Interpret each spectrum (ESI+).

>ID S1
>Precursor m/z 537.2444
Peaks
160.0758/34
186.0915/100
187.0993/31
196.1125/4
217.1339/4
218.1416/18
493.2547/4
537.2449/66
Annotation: Ranked ion formulas (unconfirmed): C26H37N2O10+, score 0.49. CE 27.5.

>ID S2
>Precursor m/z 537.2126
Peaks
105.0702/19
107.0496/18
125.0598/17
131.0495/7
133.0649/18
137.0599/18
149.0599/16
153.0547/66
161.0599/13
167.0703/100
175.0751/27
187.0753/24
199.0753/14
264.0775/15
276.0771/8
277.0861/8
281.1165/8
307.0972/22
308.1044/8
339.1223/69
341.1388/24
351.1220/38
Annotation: C30H33O9+; most likely C30H32O9 as [M+H]+. No structure assigned. CE 27.5.
Ranked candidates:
  COc1cc(C(O)C(CO)Oc2ccc(C3Oc4c(OC)cc(C=CCO)cc4C3CO)cc2OC)ccc1O as [M+H-H2O]+ 7%
  COc1cc(C2Oc3c(OC)cc(-c4cc5cc(CCCO)cc(OC)c5o4)cc3C2CO)cc(OC)c1O as [M+H]+ (in silico) 3%
  other 90%
Fragment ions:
  341.1388 = C20H21O5+ loss of C10H12O4
  339.1223 = C20H19O5+ loss of C10H14O4
  307.0972 = C19H15O4+
  277.0861 = C18H13O3+
  199.0753 = C13H11O2+
  187.0753 = C12H11O2+
  175.0751 = C11H11O2+
  167.0703 = C9H11O3+
  161.0599 = C10H9O2+
  153.0547 = C8H9O3+
  149.0599 = C9H9O2+
  137.0599 = C8H9O2+
  133.0649 = C9H9O+
  131.0495 = C9H7O+
  125.0598 = C7H9O2+
  107.0496 = C7H7O+
  105.0702 = C8H9+

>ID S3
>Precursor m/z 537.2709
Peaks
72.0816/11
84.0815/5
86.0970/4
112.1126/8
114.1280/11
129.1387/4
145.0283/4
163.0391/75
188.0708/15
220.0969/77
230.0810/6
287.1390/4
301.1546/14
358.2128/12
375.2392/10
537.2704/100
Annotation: By mass alone: 129.1387 C7H17N2+, 114.1280 C7H16N+, 112.1126 C7H14N+, 86.0970 C5H12N+, 84.0815 C5H10N+. Ranked ion formulas (unconfirmed): C29H37N4O6+, score 0.14. CE 27.5.

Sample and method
Source given for the study: Selaginella moellendorffii
MS platform: Q Exactive
Study: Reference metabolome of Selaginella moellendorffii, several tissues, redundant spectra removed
